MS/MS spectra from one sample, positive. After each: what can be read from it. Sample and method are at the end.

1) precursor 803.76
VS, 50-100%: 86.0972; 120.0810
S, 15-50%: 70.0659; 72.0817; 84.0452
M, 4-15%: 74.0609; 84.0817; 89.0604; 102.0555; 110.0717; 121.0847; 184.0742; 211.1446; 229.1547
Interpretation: Small ions: 110.0717 C5H8N3+, 102.0555 C4H8NO2+, 89.0604 C4H9O2+, 86.0972 C5H12N+, 84.0817 C5H10N+, 84.0452 C4H6NO+, 74.0609 C3H8NO+, 72.0817 C4H10N+, 70.0659 C4H8N+. Commonly read as 84.0452 (glutamate or glutamine fragment), 70.0659 (proline immonium), though other structures fit. It comes off at 10.6 min.

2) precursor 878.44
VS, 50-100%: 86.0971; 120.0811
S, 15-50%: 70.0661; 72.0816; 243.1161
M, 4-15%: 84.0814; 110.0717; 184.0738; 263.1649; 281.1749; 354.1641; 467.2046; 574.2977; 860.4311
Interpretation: Small ions: 110.0717 C5H8N3+, 86.0971 C5H12N+, 84.0814 C5H10N+, 72.0816 C4H10N+, 70.0661 C4H8N+. Commonly read as 70.0661 (proline immonium), though other structures fit. It comes off at 10.6 min.

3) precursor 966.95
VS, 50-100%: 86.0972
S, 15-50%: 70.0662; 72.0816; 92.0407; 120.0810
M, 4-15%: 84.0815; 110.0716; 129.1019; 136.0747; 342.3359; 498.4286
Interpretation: Small ions: 110.0716 C5H8N3+, 86.0972 C5H12N+, 84.0815 C5H10N+, 72.0816 C4H10N+. Commonly read as 86.0972 (leucine or isoleucine immonium), though other structures fit. It comes off at 10.6 min.

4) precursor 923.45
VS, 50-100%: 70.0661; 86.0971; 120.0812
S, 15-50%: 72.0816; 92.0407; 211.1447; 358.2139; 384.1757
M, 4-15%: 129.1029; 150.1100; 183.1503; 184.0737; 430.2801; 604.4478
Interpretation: Small ions: 129.1029 C6H13N2O+, 86.0971 C5H12N+, 72.0816 C4H10N+, 70.0661 C4H8N+. Commonly read as 70.0661 (proline immonium), though other structures fit. It comes off at 10.6 min.

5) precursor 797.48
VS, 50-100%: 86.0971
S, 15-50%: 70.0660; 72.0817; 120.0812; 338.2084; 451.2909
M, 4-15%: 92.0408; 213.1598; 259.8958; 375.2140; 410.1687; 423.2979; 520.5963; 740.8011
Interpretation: Small ions: 86.0971 C5H12N+, 72.0817 C4H10N+, 70.0660 C4H8N+. Commonly read as 86.0971 (leucine or isoleucine immonium), 70.0660 (proline immonium), though other structures fit. It comes off at 10.6 min.

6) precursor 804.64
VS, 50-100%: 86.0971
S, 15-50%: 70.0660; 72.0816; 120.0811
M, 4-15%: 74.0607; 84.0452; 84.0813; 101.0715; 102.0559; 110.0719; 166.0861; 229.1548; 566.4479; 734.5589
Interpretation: Small ions: 102.0559 C4H8NO2+, 86.0971 C5H12N+, 84.0813 C5H10N+, 84.0452 C4H6NO+, 74.0607 C3H8NO+, 72.0816 C4H10N+, 70.0660 C4H8N+. Commonly read as 86.0971 (leucine or isoleucine immonium), 70.0660 (proline immonium), though other structures fit. It comes off at 10.6 min.

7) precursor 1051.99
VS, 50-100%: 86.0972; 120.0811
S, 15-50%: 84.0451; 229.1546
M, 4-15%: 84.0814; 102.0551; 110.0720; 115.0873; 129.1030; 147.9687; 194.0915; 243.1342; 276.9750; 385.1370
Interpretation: Small ions: 129.1030 C6H13N2O+, 115.0873 C5H11N2O+, 102.0551 C4H8NO2+, 86.0972 C5H12N+, 84.0814 C5H10N+, 84.0451 C4H6NO+. Commonly read as 86.0972 (leucine or isoleucine immonium), 84.0451 (glutamate or glutamine fragment), though other structures fit. It comes off at 10.6 min.

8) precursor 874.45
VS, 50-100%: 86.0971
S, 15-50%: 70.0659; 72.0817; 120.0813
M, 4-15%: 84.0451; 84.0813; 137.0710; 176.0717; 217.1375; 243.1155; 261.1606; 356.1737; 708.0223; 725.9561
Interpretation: Small ions: 86.0971 C5H12N+, 84.0813 C5H10N+, 84.0451 C4H6NO+, 72.0817 C4H10N+, 70.0659 C4H8N+. Commonly read as 86.0971 (leucine or isoleucine immonium), 70.0659 (proline immonium), though other structures fit. It comes off at 10.6 min.

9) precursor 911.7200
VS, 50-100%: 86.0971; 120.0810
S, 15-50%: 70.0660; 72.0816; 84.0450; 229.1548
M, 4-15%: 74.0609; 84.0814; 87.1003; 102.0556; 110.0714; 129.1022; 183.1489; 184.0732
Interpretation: Small ions: 110.0714 C5H8N3+, 102.0556 C4H8NO2+, 86.0971 C5H12N+, 84.0814 C5H10N+, 84.0450 C4H6NO+, 74.0609 C3H8NO+, 72.0816 C4H10N+, 70.0660 C4H8N+. Commonly read as 84.0450 (glutamate or glutamine fragment), 70.0660 (proline immonium), though other structures fit. It comes off at 10.6 min.

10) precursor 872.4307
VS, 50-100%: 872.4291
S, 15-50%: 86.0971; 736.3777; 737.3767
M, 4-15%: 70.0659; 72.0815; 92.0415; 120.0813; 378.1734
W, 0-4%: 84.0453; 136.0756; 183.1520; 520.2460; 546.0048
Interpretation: Small ions: 86.0971 C5H12N+, 84.0453 C4H6NO+, 72.0815 C4H10N+, 70.0659 C4H8N+. Commonly read as 86.0971 (leucine or isoleucine immonium), 70.0659 (proline immonium), though other structures fit. It comes off at 10.7 min.

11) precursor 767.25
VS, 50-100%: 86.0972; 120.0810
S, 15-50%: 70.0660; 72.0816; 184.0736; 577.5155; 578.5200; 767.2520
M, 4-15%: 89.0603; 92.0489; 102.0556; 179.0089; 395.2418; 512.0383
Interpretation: Small ions: 102.0556 C4H8NO2+, 89.0603 C4H9O2+, 86.0972 C5H12N+, 72.0816 C4H10N+, 70.0660 C4H8N+. Commonly read as 70.0660 (proline immonium), though other structures fit. It comes off at 10.7 min.

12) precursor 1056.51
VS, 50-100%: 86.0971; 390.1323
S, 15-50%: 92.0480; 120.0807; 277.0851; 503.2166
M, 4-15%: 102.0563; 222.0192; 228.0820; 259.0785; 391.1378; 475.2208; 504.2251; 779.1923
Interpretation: Small ions: 86.0971 C5H12N+. Commonly read as 86.0971 (leucine or isoleucine immonium), though other structures fit. It comes off at 10.7 min.

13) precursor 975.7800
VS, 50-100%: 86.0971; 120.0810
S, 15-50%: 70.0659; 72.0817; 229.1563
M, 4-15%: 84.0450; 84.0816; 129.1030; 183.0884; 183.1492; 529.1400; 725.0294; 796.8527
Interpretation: Small ions: 129.1030 C6H13N2O+, 86.0971 C5H12N+, 84.0816 C5H10N+, 84.0450 C4H6NO+, 72.0817 C4H10N+, 70.0659 C4H8N+. Commonly read as 86.0971 (leucine or isoleucine immonium), 70.0659 (proline immonium), though other structures fit. It comes off at 10.8 min.

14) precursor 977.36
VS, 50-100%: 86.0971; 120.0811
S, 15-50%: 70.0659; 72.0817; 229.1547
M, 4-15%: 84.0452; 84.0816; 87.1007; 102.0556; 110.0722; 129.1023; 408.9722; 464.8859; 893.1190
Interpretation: Small ions: 102.0556 C4H8NO2+, 86.0971 C5H12N+, 84.0816 C5H10N+, 84.0452 C4H6NO+, 72.0817 C4H10N+, 70.0659 C4H8N+. Commonly read as 86.0971 (leucine or isoleucine immonium), 70.0659 (proline immonium), though other structures fit. It comes off at 10.8 min.

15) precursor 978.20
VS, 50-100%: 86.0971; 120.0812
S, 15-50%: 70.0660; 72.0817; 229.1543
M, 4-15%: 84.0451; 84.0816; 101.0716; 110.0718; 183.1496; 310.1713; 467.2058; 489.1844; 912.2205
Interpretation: Small ions: 101.0716 C4H9N2O+, 86.0971 C5H12N+, 84.0816 C5H10N+, 84.0451 C4H6NO+, 72.0817 C4H10N+, 70.0660 C4H8N+. Commonly read as 86.0971 (leucine or isoleucine immonium), 70.0660 (proline immonium), though other structures fit. It comes off at 10.8 min.

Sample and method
Sample origin: Nostoc punctiforme
Acquired on: Q Exactive
Preparation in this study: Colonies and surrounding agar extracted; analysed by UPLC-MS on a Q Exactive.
Strain: ATCC 29133 (PCC 73102)
Genotype: wild type
Dataset: Nostoc punctiforme ATCC 29133
